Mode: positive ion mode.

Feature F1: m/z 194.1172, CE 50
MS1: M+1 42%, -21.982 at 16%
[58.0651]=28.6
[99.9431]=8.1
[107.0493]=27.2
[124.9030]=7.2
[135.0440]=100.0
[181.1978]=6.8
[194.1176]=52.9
Mass differences fit C3H9N to 135.0440. Small ions: 107.0493 C7H7O+, 58.0651 C3H8N+. No confident formula. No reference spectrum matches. It comes off at 7.5 min.

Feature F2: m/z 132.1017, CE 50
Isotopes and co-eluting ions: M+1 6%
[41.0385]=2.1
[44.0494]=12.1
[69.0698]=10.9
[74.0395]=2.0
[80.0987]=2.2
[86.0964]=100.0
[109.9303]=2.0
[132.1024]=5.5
Likely Leucine, CC(C)CC(N)C(=O)O or a close isomer (C6H13NO2, [M+H]+). Class: Carboxylic acids and derivatives. Confidence 0.82. It comes off at 7.5 min.
Possible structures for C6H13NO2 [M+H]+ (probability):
  Leucine, CC(C)CC(N)C(=O)O: 0.82
  not listed: 0.18
Fragment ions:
  44.0494 C2H6N+
  69.0698 C5H9+
  86.0964 C5H12N+
  132.1024 C6H14NO2+ precursor

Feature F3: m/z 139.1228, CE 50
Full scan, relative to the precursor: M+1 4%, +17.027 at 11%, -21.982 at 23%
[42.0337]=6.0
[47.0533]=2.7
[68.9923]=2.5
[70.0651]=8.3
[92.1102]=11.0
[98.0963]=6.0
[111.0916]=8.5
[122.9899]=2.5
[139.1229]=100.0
Ion formula C8H15N2+; adduct and structure open. Confidence 1.00. It comes off at 7.5 min.
Fragment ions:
  42.0337 C2H4N+
  70.0651 C4H8N+
  98.0963 C6H12N+
  111.0916 C6H11N2+
  139.1229 C8H15N2+ precursor

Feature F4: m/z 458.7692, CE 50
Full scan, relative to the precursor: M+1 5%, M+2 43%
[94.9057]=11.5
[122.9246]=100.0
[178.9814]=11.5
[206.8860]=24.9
Reads as inorganic or metal-containing ion. Confidence 0.65. It comes off at 7.5 min.

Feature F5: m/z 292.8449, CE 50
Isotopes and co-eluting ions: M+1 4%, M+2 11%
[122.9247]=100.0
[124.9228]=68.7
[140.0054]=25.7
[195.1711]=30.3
Reads as inorganic or metal-containing ion. Confidence 0.65. It comes off at 7.5 min.

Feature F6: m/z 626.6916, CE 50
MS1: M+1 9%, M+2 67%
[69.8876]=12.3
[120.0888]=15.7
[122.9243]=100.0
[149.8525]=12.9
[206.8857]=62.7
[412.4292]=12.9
Reads as inorganic or metal-containing ion. Confidence 0.65. It comes off at 7.5 min.

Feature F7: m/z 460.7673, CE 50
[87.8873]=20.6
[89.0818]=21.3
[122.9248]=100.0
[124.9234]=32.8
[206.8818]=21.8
Reads as inorganic or metal-containing ion. Confidence 0.65. It comes off at 7.5 min.

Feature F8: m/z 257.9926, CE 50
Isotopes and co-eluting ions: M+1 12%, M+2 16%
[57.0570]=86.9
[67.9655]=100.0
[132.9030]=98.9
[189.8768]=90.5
Reads as inorganic or metal-containing ion. Confidence 0.65. It comes off at 7.5 min.

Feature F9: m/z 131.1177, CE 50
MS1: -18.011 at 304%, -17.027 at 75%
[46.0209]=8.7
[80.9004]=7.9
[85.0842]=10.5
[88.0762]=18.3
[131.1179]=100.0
Likely formula C6H14N2O ([M+H]+, ion C6H15N2O+). It comes off at 7.5 min.

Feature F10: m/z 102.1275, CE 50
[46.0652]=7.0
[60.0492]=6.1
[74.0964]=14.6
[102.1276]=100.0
Likely formula C6H15N ([M+H]+, ion C6H16N+). Class: Organonitrogen compounds. Confidence 0.78. The spectrum may be mixed. It comes off at 7.5 min.
Possible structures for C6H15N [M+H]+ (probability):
  Triethylamine, CCN(CC)CC: 0.49
  hexylamine, CCCCCCN: 0.06
  not listed: 0.45
Fragment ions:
  46.0652 C2H8N+
  74.0964 C4H12N+
  102.1276 C6H16N+ precursor

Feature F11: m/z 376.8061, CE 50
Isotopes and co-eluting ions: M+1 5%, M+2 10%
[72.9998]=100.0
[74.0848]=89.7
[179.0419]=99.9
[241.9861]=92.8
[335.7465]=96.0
Reads as inorganic or metal-containing ion. A better scan would help confirm this. Confidence 0.78. It comes off at 7.5 min.

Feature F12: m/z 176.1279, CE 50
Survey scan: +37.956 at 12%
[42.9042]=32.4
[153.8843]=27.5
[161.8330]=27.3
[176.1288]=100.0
Ion formula probably C8H18NO3+. It comes off at 7.5 min.

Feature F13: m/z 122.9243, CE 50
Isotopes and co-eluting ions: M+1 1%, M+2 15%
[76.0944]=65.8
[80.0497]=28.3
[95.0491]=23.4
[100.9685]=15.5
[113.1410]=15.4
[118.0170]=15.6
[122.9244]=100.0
No confident formula. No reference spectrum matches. It comes off at 7.6 min.

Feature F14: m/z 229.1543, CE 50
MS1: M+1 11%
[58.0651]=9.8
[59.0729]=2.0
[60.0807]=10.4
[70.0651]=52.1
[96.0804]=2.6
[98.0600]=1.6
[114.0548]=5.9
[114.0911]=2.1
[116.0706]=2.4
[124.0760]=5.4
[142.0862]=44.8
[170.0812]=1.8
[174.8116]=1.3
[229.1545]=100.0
[M]+ of C11H21N2O3, probably Tmap, CC(C(=O)N1CCCC1C(=O)[O-])[N+](C)(C)C. Class: Carboxylic acids and derivatives. Confidence 0.70. It comes off at 7.6 min.
Possible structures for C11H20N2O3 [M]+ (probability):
  Tmap, CC(C(=O)N1CCCC1C(=O)[O-])[N+](C)(C)C: 0.70
  not listed: 0.30
Fragment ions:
  58.0651 C3H8N+
  60.0807 C3H10N+ protonated trimethylamine
  70.0651 C4H8N+ pyrrolinium (proline/pyrrolidine immonium)
  96.0804 C6H10N+
  114.0548 C5H8NO2+
  114.0911 C6H12NO+
  116.0706 C5H10NO2+
  124.0760 C7H10NO+
  142.0862 C7H12NO2+
  229.1545 C11H21N2O3+ precursor

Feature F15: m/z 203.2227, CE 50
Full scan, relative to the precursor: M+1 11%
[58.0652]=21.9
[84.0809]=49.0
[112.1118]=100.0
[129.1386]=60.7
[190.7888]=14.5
C10H26N4, seen as [M+H]+; assigned to Spermine, NCCCNCCCCNCCCN. Class: Organonitrogen compounds. Confidence 0.92. It comes off at 7.6 min.
Possible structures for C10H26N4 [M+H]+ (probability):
  Spermine, NCCCNCCCCNCCCN: 0.92
  not listed: 0.08
Fragment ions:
  58.0652 C3H8N+
  84.0809 C5H10N+
  129.1386 C7H17N2+ from *CCCCNCCCN

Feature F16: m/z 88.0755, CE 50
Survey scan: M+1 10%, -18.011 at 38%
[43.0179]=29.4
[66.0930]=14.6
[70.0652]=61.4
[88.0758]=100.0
Likely formula C4H9NO ([M+H]+, ion C4H10NO+). Confidence 0.74. It comes off at 7.6 min.
Possible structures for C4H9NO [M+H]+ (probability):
  3-aminobut-3-en-2-ol, C=C(N)C(C)O: 0.13
  2-(1-Aziridinyl)ethanol, OCCN1CC1: 0.07
  (1-methylaziridin-2-yl)methanol, CN1CC1CO: 0.04
  not listed: 0.76
Fragment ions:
  43.0179 C2H3O+
  70.0652 C4H8N+
  88.0758 C4H10NO+ precursor

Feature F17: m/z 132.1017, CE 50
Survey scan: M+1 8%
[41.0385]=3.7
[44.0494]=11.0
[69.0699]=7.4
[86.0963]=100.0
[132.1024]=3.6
Likely Leucine, CC(C)CC(N)C(=O)O or a close isomer (C6H13NO2, [M+H]+). Class: Carboxylic acids and derivatives. Confidence 0.83. It comes off at 7.6 min.
Possible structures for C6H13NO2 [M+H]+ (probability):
  Leucine, CC(C)CC(N)C(=O)O: 0.83
  not listed: 0.17
Fragment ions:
  44.0494 C2H6N+
  69.0699 C5H9+
  86.0963 C5H12N+
  132.1024 C6H14NO2+ precursor

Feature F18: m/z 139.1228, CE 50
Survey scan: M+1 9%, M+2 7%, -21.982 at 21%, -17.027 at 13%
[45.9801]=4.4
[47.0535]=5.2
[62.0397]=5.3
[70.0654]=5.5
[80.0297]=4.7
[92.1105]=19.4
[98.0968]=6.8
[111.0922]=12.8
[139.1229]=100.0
Ion formula C8H15N2+; adduct and structure open. A better scan would help confirm this. It comes off at 7.6 min.

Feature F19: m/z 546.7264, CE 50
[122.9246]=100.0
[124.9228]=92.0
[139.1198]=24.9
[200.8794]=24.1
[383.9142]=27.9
Reads as inorganic or metal-containing ion. Confidence 0.65. It comes off at 7.6 min.

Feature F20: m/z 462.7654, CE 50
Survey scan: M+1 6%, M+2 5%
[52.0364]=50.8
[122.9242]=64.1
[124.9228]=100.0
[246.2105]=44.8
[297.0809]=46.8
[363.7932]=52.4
Reads as inorganic or metal-containing ion. A better scan would help confirm this. Confidence 0.78. It comes off at 7.6 min.

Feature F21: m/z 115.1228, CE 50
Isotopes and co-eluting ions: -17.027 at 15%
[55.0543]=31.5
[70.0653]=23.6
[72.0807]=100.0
Likely formula C6H14N2 ([M+H]+, ion C6H15N2+). Confidence 0.74. It comes off at 7.6 min.
Possible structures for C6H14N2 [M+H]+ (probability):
  2,4,5-trimethylimidazolidine, CC1NC(C)C(C)N1: 0.05
  2-methyl-1,3-diazepane, CC1NCCCCN1: 0.04
  N'-ethenylbutane-1,4-diamine, C=CNCCCCN: 0.04
  2-(aziridin-1-yl)-2-methylpropan-1-amine, CC(C)(CN)N1CC1: 0.03
  not listed: 0.84
Fragment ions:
  55.0543 C4H7+
  70.0653 C4H8N+
  72.0807 C4H10N+

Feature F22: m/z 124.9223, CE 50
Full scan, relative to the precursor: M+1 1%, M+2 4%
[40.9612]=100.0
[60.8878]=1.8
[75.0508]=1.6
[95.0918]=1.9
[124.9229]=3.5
Reads as inorganic or metal-containing ion. Confidence 0.65. It comes off at 7.6 min.

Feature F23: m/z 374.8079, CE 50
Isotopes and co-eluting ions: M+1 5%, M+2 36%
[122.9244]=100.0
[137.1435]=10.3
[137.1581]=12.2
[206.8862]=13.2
Reads as inorganic or metal-containing ion. Confidence 0.65. It comes off at 7.6 min.

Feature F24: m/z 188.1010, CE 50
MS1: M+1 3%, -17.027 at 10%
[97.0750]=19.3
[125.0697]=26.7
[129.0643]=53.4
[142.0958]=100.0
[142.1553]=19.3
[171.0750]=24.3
Mass differences fit NH3 to 171.0750, CH2O2 to 142.0958. No confident formula. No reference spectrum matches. It comes off at 7.6 min.

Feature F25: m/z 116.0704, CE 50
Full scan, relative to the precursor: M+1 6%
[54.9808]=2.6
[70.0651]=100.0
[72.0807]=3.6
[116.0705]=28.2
Likely formula C5H9NO2 ([M+H]+, ion C5H10NO2+). Class: Carboxylic acids and derivatives. Confidence 0.78. It comes off at 7.6 min.
Possible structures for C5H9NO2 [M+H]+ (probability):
  Proline, O=C(O)C1CCCN1: 0.36
  not listed: 0.64
Fragment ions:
  70.0651 C4H8N+
  116.0705 C5H10NO2+ precursor

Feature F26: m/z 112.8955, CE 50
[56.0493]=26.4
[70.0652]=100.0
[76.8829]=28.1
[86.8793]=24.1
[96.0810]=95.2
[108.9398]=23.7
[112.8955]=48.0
No confident formula. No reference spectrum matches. The spectrum may be mixed. It comes off at 7.6 min.

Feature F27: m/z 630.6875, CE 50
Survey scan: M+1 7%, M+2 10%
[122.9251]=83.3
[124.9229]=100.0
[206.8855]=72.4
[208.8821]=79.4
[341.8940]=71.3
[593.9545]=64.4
Reads as inorganic or metal-containing ion. Confidence 0.80. It comes off at 7.6 min.

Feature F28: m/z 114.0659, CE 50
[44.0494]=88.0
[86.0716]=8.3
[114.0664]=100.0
[M+H]+ of C4H7N3O, probably Creatinine, CN1CC(=O)NC1=N. Confidence 0.85. It comes off at 7.6 min.
Possible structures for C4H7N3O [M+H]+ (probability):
  Creatinine, CN1CC(=O)NC1=N: 0.85
  not listed: 0.15
Fragment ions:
  44.0494 C2H6N+
  86.0716 C3H8N3+
  114.0664 C4H8N3O+ precursor

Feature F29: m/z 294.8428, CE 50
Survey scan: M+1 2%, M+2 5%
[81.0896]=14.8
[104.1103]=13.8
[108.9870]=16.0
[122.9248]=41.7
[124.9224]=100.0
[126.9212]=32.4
Reads as inorganic or metal-containing ion. Confidence 0.80. It comes off at 7.6 min.

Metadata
MS platform: Thermo Orbitrap Exploris 240
Run type: pooled QC
This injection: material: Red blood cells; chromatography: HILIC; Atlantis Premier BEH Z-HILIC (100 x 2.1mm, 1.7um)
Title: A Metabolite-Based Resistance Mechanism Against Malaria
